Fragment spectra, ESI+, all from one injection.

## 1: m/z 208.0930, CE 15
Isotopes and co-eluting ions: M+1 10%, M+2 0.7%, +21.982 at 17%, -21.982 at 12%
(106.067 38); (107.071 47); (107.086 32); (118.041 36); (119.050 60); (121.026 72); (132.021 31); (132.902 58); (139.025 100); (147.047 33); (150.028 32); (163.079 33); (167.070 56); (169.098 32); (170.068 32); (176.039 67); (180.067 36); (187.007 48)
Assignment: Low-mass fragments fit 107.086 C8H11+. It comes off at 2.9 min.

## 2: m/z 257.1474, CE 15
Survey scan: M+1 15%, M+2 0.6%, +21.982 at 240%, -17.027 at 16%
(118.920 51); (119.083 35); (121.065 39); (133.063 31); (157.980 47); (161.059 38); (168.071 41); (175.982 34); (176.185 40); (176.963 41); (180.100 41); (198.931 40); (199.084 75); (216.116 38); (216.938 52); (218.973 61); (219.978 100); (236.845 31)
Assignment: Tentative composition C12H21N2O4+. This scan alone may not settle the call. Some main peaks are unassigned, so the spectrum may be mixed. It comes off at 2.9 min.

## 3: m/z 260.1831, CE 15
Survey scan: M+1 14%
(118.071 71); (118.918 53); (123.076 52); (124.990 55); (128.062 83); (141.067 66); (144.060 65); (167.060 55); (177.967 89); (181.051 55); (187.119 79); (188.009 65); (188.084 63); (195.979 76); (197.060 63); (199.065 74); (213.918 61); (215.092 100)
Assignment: Tentative composition C13H26NO4+. The call may need more than this one scan. Some main peaks are unassigned, so the spectrum may be mixed. It comes off at 3.0 min.

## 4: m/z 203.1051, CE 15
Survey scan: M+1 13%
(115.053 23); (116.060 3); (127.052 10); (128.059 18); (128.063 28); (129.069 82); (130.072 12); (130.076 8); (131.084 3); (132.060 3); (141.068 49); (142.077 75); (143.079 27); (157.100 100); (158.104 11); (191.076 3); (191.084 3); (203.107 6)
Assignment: Composition C13H15O2+; not identified further. This scan alone may not settle the call. (p = 0.92). It comes off at 3.1 min.
Peak assignments: 203.107 C13H15O2+ (precursor) | 157.100 C12H13+ (loss of CH2O2) | 129.069 C10H9+ (loss of C3H6O2)

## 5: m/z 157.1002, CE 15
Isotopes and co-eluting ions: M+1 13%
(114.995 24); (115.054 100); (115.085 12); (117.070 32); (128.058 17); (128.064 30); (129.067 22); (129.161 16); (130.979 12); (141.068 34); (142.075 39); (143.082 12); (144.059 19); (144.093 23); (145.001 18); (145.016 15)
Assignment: Tentative composition C12H13+. Some main peaks are unassigned, so the spectrum may be mixed. It comes off at 3.1 min.

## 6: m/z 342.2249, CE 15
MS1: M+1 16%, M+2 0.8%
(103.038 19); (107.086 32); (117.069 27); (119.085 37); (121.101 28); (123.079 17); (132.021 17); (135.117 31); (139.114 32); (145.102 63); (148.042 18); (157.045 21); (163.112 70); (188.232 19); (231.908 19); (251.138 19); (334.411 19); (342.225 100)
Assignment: Tentative composition C18H32NO5+. This scan alone may not settle the call. It comes off at 3.4 min.

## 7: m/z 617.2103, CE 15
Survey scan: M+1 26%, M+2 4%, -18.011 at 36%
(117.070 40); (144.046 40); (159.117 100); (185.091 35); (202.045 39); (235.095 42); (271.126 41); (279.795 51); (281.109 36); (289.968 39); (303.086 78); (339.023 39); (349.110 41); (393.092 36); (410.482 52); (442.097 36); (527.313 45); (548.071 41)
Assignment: Reads as multiply charged ion. This ion alone may not settle the call. (p = 0.90). It comes off at 3.7 min.

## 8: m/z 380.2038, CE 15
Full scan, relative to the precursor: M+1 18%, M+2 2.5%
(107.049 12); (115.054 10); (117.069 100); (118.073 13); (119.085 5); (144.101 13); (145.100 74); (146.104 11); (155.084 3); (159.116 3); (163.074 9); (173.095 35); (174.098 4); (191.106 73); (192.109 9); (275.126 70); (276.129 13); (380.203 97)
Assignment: Ion C20H30NO6+, likely [M+H]+ of C20H29NO6; structure open. (p = 0.79). It comes off at 3.7 min.
Peak assignments: 380.203 C20H30NO6+ (precursor) | 275.126 C16H19O4+ | 191.106 C12H15O2+ | 173.095 C12H13O+ | 163.074 C10H11O2+ | 145.100 C11H13+ | 144.101 C7H14NO2+ | 119.085 C9H11+ | 117.069 C9H9+ | 115.054 C9H7+ | 107.049 C7H7O+

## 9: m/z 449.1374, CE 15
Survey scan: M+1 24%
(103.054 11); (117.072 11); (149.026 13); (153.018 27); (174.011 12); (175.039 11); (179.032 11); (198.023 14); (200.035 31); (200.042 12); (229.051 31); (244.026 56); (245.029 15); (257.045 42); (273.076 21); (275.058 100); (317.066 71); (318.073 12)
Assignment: Tentative composition C20H26NaO10+. This scan alone may not settle the call. Some main peaks are unassigned, so the spectrum may be mixed. It comes off at 3.7 min.

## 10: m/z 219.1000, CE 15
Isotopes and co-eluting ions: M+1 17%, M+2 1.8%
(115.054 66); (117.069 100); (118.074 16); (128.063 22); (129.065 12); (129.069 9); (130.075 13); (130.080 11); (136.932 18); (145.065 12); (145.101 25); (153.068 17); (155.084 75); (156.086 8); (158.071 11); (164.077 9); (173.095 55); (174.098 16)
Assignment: Composition C13H15O3+; not identified further. This scan alone may not settle the call. (p = 0.98). It comes off at 3.9 min.
Peak assignments: 173.095 C12H13O+ (loss of CH2O2) | 145.101 C11H13+ (loss of C2H2O3) | 145.065 C10H9O+ (loss of C3H6O2) | 129.069 C10H9+ (loss of C3H6O3) | 117.069 C9H9+ | 115.054 C9H7+

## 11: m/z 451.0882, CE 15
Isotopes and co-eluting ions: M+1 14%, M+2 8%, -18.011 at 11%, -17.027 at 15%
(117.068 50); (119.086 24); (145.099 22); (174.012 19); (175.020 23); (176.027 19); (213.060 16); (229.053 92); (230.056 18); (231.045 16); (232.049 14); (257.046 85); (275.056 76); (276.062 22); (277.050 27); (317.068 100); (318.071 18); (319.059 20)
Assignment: Losses from the precursor: C6H8O6 to 275.056. Low-mass fragments fit 119.086 C9H11+. It comes off at 3.9 min.

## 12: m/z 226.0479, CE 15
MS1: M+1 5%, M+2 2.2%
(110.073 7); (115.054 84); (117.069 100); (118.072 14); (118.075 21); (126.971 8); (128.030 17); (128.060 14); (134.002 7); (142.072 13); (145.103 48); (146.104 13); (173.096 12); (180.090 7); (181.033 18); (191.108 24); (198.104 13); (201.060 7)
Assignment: Reads as multiply charged ion. This ion alone may not settle the call. (p = 0.90). It comes off at 4.0 min.

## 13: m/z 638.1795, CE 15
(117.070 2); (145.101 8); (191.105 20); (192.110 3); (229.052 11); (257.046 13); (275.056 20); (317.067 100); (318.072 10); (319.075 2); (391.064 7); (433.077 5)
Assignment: Reads as multiply charged ion. This ion alone may not settle the call. (p = 0.90) The spectrum may be mixed. It comes off at 4.0 min.

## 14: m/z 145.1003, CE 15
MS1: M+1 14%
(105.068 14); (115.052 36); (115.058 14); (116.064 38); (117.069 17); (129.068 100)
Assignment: Composition C11H13+; not identified further. Possibly formed in the source. Some main peaks are unassigned, so the spectrum may be mixed. It comes off at 4.1 min.

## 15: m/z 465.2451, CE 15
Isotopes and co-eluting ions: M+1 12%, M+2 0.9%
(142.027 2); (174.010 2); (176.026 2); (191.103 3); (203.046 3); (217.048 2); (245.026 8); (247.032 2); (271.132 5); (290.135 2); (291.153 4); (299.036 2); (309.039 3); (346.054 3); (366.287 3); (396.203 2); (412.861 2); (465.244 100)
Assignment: Not annotated. It comes off at 4.3 min.

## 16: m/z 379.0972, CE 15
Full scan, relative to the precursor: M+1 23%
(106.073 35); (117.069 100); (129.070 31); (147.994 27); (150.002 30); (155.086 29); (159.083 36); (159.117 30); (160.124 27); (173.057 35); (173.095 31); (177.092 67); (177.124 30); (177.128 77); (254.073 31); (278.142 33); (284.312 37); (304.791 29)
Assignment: Low-mass fragments fit 159.117 C12H15+, 155.086 C12H11+. It comes off at 4.5 min.

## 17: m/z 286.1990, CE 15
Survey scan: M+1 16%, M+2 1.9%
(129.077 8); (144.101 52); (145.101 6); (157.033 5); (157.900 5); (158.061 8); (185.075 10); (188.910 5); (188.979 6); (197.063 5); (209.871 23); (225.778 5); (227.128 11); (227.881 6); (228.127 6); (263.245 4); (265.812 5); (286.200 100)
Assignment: Composition C15H28NO4+; not identified further. This scan alone may not settle the call. It comes off at 4.8 min.

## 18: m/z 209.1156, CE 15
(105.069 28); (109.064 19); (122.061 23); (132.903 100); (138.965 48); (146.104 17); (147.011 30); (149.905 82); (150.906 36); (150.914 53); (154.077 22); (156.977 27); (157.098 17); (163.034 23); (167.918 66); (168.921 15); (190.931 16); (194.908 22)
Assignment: Composition C12H17O3+; not identified further. This scan alone may not settle the call. Some main peaks are unassigned, so the spectrum may be mixed. The spectrum may be mixed. It comes off at 5.0 min.

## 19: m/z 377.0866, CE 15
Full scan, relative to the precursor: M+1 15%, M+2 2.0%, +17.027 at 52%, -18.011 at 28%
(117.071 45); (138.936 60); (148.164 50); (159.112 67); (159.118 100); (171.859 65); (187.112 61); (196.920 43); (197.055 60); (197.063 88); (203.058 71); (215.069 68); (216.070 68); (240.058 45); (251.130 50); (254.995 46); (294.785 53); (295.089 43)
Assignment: Low-mass fragments fit 159.118 C12H15+, 117.071 C9H9+. It comes off at 5.3 min.

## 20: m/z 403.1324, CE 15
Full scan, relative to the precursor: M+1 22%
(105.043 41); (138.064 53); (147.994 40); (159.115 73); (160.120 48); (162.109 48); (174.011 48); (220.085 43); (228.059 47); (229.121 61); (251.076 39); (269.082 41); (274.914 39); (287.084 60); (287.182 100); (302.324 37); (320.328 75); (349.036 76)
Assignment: Tentative composition C19H24NaO8+. This ion alone may not settle the call. Some main peaks are unassigned, so the spectrum may be mixed. It comes off at 5.4 min.

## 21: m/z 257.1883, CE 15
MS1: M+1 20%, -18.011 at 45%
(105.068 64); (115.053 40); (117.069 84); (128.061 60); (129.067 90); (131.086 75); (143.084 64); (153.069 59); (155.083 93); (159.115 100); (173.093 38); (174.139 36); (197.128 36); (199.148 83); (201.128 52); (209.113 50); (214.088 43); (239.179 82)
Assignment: Composition C18H25O+; not identified further. This scan alone may not settle the call. Some main peaks are unassigned, so the spectrum may be mixed. It comes off at 5.8 min.

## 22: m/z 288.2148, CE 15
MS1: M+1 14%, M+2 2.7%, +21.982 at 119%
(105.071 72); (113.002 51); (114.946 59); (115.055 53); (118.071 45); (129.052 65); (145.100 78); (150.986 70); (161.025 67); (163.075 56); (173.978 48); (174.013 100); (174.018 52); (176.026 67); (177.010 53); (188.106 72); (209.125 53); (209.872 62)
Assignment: Tentative composition C15H30NO4+. This scan alone may not settle the call. Some main peaks are unassigned, so the spectrum may be mixed. It comes off at 5.9 min.

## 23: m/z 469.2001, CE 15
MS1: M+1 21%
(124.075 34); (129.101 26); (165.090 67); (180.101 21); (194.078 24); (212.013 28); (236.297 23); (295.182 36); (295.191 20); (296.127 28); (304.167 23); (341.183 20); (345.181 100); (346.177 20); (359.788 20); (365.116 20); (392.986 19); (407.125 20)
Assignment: Unassigned. It comes off at 5.9 min.

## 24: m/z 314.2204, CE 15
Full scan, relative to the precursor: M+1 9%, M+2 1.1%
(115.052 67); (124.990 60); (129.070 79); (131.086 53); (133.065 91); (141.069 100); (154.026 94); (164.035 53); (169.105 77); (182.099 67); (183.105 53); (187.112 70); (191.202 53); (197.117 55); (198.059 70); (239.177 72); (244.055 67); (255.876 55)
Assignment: Tentative composition C21H29O2+. The selected precursor is its M+1 isotope peak. It comes off at 6.0 min.

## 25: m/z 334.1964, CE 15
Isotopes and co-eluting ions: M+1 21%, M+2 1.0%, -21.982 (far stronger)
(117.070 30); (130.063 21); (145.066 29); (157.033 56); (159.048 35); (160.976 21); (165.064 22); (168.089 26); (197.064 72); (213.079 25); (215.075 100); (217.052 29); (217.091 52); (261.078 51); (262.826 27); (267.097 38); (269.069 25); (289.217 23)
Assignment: Tentative composition C17H29NNaO4+. This ion alone may not settle the call. Some main peaks are unassigned, so the spectrum may be mixed. It comes off at 6.0 min.

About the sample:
Instrument: Waters SYNAPT G2-S
